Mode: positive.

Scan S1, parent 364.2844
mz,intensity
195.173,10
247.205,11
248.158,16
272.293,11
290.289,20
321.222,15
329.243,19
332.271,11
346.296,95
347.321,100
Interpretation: Peaks explained: 247.205 C17H27O+, 195.173 C13H23O+. Tentative composition C22H38NO3+. Much of the strong signal is not assigned to this ion. Eluted at 12.7 min.

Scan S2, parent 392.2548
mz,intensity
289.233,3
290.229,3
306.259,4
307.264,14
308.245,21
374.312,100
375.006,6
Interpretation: Tentative composition C21H34N3O4+. A better scan would help confirm this. Much of the strong signal is not assigned to this ion. Eluted at 12.8 min.

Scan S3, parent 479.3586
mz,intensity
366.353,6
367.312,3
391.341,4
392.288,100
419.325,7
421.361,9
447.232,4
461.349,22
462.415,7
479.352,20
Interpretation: Mass differences fit H2O to 461.349. Ranked ion formulas (unconfirmed): C26H47N4O4+ (score 0.43, explains 64%). Eluted at 13.0 min.

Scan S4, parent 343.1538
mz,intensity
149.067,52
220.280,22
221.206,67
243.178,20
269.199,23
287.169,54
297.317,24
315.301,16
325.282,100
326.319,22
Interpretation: Tentative composition C20H23O5+. A better scan would help confirm this. Much of the strong signal is not assigned to this ion. Eluted at 13.0 min.

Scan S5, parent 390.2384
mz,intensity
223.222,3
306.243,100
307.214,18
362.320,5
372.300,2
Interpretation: Ranked ion formulas (unconfirmed): C21H32N3O4+ (score 0.11, explains 73%). Eluted at 13.1 min.

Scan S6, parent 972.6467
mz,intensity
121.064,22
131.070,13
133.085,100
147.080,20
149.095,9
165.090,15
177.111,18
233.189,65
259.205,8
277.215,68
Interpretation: Peaks explained: 277.215 C18H29O2+, 133.085 C6H13O3+. Likely formula C48H90O18 ([M+NH4]+, ion C48H94NO18+). Eluted at 13.2 min.
Ranked candidates for C48H90O18 [M+NH4]+: CC(C)(C)CC(C)(C)c1ccc(OCCOCCOCCOCCOCCOCCOCCOCCOCCOCCOCCOCCOCCOCCOCCOCCOCCO)cc1 0.20; CCCCCCCCc1ccc(OCCOCCOCCOCCOCCOCCOCCOCCOCCOCCOCCOCCOCCOCCOCCOCCOCCO)cc1 0.18; not listed 0.62

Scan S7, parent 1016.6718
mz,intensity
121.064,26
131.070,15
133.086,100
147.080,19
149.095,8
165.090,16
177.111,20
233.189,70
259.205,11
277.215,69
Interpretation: Assigned ions: 277.215 C18H29O2+, 233.189 C16H25O+, 177.111 C8H17O4+, 147.080 C10H11O+, 133.086 C6H13O3+, 121.064 C8H9O+. Likely formula C50H94O19 ([M+NH4]+, ion C50H98NO19+). Eluted at 13.2 min.
Ranked candidates for C50H94O19 [M+NH4]+: CC(C)(C)CC(C)(C)c1ccc(OCCOCCOCCOCCOCCOCCOCCOCCOCCOCCOCCOCCOCCOCCOCCOCCOCCOCCO)cc1 0.18; CCCCCCCCc1ccc(OCCOCCOCCOCCOCCOCCOCCOCCOCCOCCOCCOCCOCCOCCOCCOCCOCCOCCO)cc1 0.18; not listed 0.64

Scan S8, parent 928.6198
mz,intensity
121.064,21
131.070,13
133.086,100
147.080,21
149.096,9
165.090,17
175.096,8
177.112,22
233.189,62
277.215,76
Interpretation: Main product ions: 277.215 C18H29O2+, 133.086 C6H13O3+. Tentatively CCCCCCCCc1ccc(OCCOCCOCCOCCOCCOCCOCCOCCOCCOCCOCCOCCOCCOCCOCCOCCO)cc1 or a related isomer (C46H86O17, [M+NH4]+). Eluted at 13.3 min.
Ranked candidates for C46H86O17 [M+NH4]+: CC(C)(C)CC(C)(C)c1ccc(OCCOCCOCCOCCOCCOCCOCCOCCOCCOCCOCCOCCOCCOCCOCCOCCO)cc1 0.27; CCCCCCCCc1ccc(OCCOCCOCCOCCOCCOCCOCCOCCOCCOCCOCCOCCOCCOCCOCCOCCO)cc1 0.13; not listed 0.60

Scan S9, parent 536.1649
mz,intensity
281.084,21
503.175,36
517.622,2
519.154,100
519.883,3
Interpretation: Reads as siloxane background ion. A better scan would help confirm this. Eluted at 13.4 min.

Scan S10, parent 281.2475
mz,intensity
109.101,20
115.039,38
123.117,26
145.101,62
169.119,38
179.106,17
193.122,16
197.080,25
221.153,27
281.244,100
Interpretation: Assigned ions: 145.101 C11H13+, 123.117 C9H15+. Tentative composition C18H33O2+. Eluted at 13.5 min.

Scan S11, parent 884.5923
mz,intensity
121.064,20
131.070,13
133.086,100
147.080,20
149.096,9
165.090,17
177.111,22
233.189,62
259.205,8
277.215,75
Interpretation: Fragments: 277.215 C18H29O2+, 233.189 C16H25O+, 133.086 C6H13O3+. Likely formula C44H82O16 ([M+NH4]+, ion C44H86NO16+). Eluted at 13.5 min.
Ranked candidates for C44H82O16 [M+NH4]+: CC(C)(C)CC(C)(C)c1ccc(OCCOCCOCCOCCOCCOCCOCCOCCOCCOCCOCCOCCOCCOCCOCCO)cc1 0.24; CCCCCCCCc1ccc(OCCOCCOCCOCCOCCOCCOCCOCCOCCOCCOCCOCCOCCOCCOCCO)cc1 0.12; not listed 0.64

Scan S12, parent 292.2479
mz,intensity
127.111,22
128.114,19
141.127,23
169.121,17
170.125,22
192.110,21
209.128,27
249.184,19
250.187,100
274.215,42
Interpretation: No annotation. Eluted at 13.6 min.

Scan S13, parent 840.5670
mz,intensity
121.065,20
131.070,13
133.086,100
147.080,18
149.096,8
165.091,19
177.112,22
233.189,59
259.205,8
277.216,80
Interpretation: Fragments: 277.216 C18H29O2+, 233.189 C16H25O+, 177.112 C8H17O4+, 165.091 C10H13O2+, 133.086 C6H13O3+, 121.065 C8H9O+. Tentatively Triton X-100.14, CC(C)(C)CC(C)(C)c1ccc(OCCOCCOCCOCCOCCOCCOCCOCCOCCOCCOCCOCCOCCOCCO)cc1 or a related isomer (C42H78O15, [M+NH4]+). Eluted at 13.6 min.
Ranked candidates for C42H78O15 [M+NH4]+: Triton X-100.14, CC(C)(C)CC(C)(C)c1ccc(OCCOCCOCCOCCOCCOCCOCCOCCOCCOCCOCCOCCOCCOCCO)cc1 0.27; CCCCCCCCc1ccc(OCCOCCOCCOCCOCCOCCOCCOCCOCCOCCOCCOCCOCCOCCO)cc1 0.15; not listed 0.58

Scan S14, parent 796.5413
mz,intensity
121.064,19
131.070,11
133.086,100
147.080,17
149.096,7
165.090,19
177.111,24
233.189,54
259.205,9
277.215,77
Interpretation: Fragment formulas: 277.215 C18H29O2+, 233.189 C16H25O+, 133.086 C6H13O3+. Tentatively Triton X-100.13, CC(C)(C)CC(C)(C)c1ccc(OCCOCCOCCOCCOCCOCCOCCOCCOCCOCCOCCOCCOCCO)cc1 or a related isomer (C40H74O14, [M+NH4]+). Eluted at 13.8 min.
Ranked candidates for C40H74O14 [M+NH4]+: Triton X-100.13, CC(C)(C)CC(C)(C)c1ccc(OCCOCCOCCOCCOCCOCCOCCOCCOCCOCCOCCOCCOCCO)cc1 0.28; CCCCCCCCc1ccc(OCCOCCOCCOCCOCCOCCOCCOCCOCCOCCOCCOCCOCCO)cc1 0.13; not listed 0.59

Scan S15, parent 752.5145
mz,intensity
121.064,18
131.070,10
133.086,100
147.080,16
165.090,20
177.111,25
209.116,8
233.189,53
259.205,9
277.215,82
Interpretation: Assigned ions: 277.215 C18H29O2+, 233.189 C16H25O+, 177.111 C8H17O4+, 165.090 C10H13O2+, 133.086 C6H13O3+, 121.064 C8H9O+. Tentatively CC(C)(C)CC(C)(C)c1ccc(OCCOCCOCCOCCOCCOCCOCCOCCOCCOCCOCCOCCO)cc1 or a related isomer (C38H70O13, [M+NH4]+). Eluted at 13.9 min.
Ranked candidates for C38H70O13 [M+NH4]+: CC(C)(C)CC(C)(C)c1ccc(OCCOCCOCCOCCOCCOCCOCCOCCOCCOCCOCCOCCO)cc1 0.25; CCCCCCCCc1ccc(OCCOCCOCCOCCOCCOCCOCCOCCOCCOCCOCCOCCO)cc1 0.17; not listed 0.58

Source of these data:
Sample origin: Homo sapiens
Mass spectrometer: LTQ Orbitrap Velos
Study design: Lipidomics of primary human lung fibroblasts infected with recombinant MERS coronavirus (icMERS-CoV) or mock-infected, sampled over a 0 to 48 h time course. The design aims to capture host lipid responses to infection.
Sample metadata: treatment: mock infection (control); time: 12 h; material: primary lung fibroblasts; method: lipidomics LC-MS/MS, HSST3 column, positive mode
Title: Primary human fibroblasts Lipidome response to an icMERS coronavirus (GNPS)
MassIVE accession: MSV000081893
